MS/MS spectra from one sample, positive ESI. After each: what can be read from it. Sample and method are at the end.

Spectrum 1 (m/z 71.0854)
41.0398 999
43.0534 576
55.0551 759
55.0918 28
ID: The ion is C5H11+. A better scan would help confirm this. Observed at 14.5 min.
Annotated peaks: m/z 55.0551 C4H7+ (CH4 lost); m/z 43.0534 C3H7+ (C2H4 lost)

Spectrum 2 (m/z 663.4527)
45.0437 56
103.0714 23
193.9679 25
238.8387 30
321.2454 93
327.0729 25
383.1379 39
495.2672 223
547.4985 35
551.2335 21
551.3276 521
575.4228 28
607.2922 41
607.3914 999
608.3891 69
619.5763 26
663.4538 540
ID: [M+H]+ of C42H63O4P, probably Tris(2,4-di-tert-butylphenyl)phosphate, CC(C)(C)c1ccc(OP(=O)(Oc2ccc(C(C)(C)C)cc2C(C)(C)C)Oc2ccc(C(C)(C)C)cc2C(C)(C)C)c(C(C)(C)C)c1. Observed at 14.4 min.
Ranked candidates for C42H63O4P [M+H]+: 0.75 Tris(2,4-di-tert-butylphenyl)phosphate, CC(C)(C)c1ccc(OP(=O)(Oc2ccc(C(C)(C)C)cc2C(C)(C)C)Oc2ccc(C(C)(C)C)cc2C(C)(C)C)c(C(C)(C)C)c1; 0.25 none of these
Annotated peaks: m/z 663.4538 precursor; m/z 607.3914 C38H56O4P+ (C4H8 lost); m/z 551.3276 C34H48O4P+; m/z 495.2672 C30H40O4P+

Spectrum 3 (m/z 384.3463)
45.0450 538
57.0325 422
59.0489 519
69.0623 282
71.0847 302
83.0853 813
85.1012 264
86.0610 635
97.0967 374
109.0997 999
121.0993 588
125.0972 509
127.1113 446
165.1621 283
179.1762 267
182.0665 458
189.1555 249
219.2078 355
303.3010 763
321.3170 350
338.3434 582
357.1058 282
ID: The ion is C23H46NO3+. Observed at 13.1 min.

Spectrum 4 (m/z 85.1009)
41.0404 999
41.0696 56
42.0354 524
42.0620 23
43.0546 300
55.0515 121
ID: The ion is C6H13+. Another ion of the same compound would help confirm this. Much of the strong signal is not assigned to this ion. Observed at 13.0 min.

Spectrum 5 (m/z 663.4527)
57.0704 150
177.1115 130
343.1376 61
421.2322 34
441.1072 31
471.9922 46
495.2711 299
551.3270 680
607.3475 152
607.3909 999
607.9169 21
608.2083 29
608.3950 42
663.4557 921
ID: [M+H]+ of C42H63O4P, probably Tris(2,4-di-tert-butylphenyl)phosphate, CC(C)(C)c1ccc(OP(=O)(Oc2ccc(C(C)(C)C)cc2C(C)(C)C)Oc2ccc(C(C)(C)C)cc2C(C)(C)C)c(C(C)(C)C)c1. Class: Organic phosphoric acids and derivatives. Observed at 12.9 min.
Ranked candidates for C42H63O4P [M+H]+: 0.75 Tris(2,4-di-tert-butylphenyl)phosphate, CC(C)(C)c1ccc(OP(=O)(Oc2ccc(C(C)(C)C)cc2C(C)(C)C)Oc2ccc(C(C)(C)C)cc2C(C)(C)C)c(C(C)(C)C)c1; 0.25 none of these
Annotated peaks: m/z 663.4557 precursor; m/z 607.3909 C38H56O4P+ (C4H8 lost); m/z 551.3270 C34H48O4P+; m/z 57.0704 C4H9+ (*C(C)(C)C)

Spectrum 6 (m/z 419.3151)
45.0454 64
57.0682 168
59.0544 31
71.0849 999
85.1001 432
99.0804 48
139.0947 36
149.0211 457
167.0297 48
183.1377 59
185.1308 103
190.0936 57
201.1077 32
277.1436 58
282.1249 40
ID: Ion formula probably C26H43O4+. The call may need more than this one scan. Observed at 14.5 min.
Ranked candidates for C26H42O4 [M+H]+: 0.19 Diisononyl phthalate, CC(C)CCCCCCOC(=O)c1ccccc1C(=O)OCCCCCCC(C)C; 0.15 Maxacalcitol, C=C1C(=CC=C2CCCC3(C)C2CCC3C(C)OCCC(C)(C)O)CC(O)CC1O; 0.06 Bis(3,5,5-trimethylhexyl) phthalate, CC(CCOC(=O)c1ccccc1C(=O)OCCC(C)CC(C)(C)C)CC(C)(C)C; 0.04 Dinonyl phthalate, CCCCCCCCCOC(=O)c1ccccc1C(=O)OCCCCCCCCC; 0.56 none of these
Annotated peaks: m/z 277.1436 C16H21O4+; m/z 183.1377 C11H19O2+; m/z 99.0804 C6H11O+; m/z 85.1001 C6H13+; m/z 71.0849 C5H11+

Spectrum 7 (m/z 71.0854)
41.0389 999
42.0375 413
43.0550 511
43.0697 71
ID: The ion is C5H11+. Observed at 13.9 min.
Annotated peaks: m/z 43.0550 C3H7+ (C2H4 lost); m/z 41.0389 C3H5+ (C2H6 lost)

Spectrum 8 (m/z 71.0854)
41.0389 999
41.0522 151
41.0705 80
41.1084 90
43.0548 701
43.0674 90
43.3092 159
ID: The ion is C5H11+. Observed at 12.8 min.
Annotated peaks: m/z 43.0548 C3H7+ (C2H4 lost); m/z 41.0389 C3H5+ (C2H6 lost)

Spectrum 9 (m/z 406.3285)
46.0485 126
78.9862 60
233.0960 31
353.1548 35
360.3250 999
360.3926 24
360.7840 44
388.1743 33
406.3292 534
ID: Neutral losses: CH2O2 to 360.3250. Candidate ion formulas, none certain: C25H44NO3+ (36% of fragment height). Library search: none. Observed at 14.2 min.

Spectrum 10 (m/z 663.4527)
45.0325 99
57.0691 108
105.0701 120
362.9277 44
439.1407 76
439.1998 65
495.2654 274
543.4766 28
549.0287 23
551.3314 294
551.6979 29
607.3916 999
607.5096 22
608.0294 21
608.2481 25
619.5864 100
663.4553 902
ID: [M+H]+ of C42H63O4P, probably Tris(2,4-di-tert-butylphenyl)phosphate, CC(C)(C)c1ccc(OP(=O)(Oc2ccc(C(C)(C)C)cc2C(C)(C)C)Oc2ccc(C(C)(C)C)cc2C(C)(C)C)c(C(C)(C)C)c1. Class: Organic phosphoric acids and derivatives. Observed at 13.8 min.
Ranked candidates for C42H63O4P [M+H]+: 0.89 Tris(2,4-di-tert-butylphenyl)phosphate, CC(C)(C)c1ccc(OP(=O)(Oc2ccc(C(C)(C)C)cc2C(C)(C)C)Oc2ccc(C(C)(C)C)cc2C(C)(C)C)c(C(C)(C)C)c1; 0.11 none of these
Annotated peaks: m/z 663.4553 precursor; m/z 607.3916 C38H56O4P+ (C4H8 lost); m/z 551.3314 C34H48O4P+; m/z 495.2654 C30H40O4P+; m/z 105.0701 C8H9+; m/z 57.0691 C4H9+ (*C(C)(C)C); m/z 45.0325 C2H5O+

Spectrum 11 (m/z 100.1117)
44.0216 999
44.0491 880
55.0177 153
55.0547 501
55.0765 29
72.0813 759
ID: C6H14N+; most likely C6H13N as [M+H]+. No structure assigned. Observed at 13.5 min.
Annotated peaks: m/z 72.0813 C4H10N+ (C2H4 lost); m/z 55.0547 C4H7+ (C2H7N lost); m/z 44.0491 C2H6N+ (C4H8 lost)

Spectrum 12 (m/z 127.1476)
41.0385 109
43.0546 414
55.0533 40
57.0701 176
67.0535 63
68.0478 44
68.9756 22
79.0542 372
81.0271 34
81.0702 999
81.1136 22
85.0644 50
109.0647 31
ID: The ion is C9H19+. Much of the strong signal is not assigned to this ion. Observed at 13.6 min.

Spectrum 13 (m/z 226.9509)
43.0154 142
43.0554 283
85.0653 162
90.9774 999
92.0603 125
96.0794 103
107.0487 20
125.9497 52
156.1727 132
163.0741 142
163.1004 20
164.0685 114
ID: Probably not a sample metabolite as such: salt cluster ion, C3HO4F3Na3+. A better scan would help confirm this. Observed at 13.7 min.

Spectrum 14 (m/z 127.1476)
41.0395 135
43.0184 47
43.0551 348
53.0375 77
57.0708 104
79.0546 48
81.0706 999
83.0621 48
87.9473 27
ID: The ion is C9H19+. Much of the strong signal is not assigned to this ion. Observed at 13.0 min.

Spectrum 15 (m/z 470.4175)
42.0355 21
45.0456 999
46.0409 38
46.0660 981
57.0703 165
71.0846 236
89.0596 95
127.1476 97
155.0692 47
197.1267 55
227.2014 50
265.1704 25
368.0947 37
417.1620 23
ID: By mass alone: 127.1476 C9H19+, 89.0596 C4H9O2+, 71.0846 C5H11+, 57.0703 C4H9+, 46.0660 C2H8N+. Formula: undetermined. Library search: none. Observed at 14.4 min.

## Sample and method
Sample origin: Homo sapiens
Instrument: 6545 Q-TOF LC/MS
This injection: blank or medium control
Study: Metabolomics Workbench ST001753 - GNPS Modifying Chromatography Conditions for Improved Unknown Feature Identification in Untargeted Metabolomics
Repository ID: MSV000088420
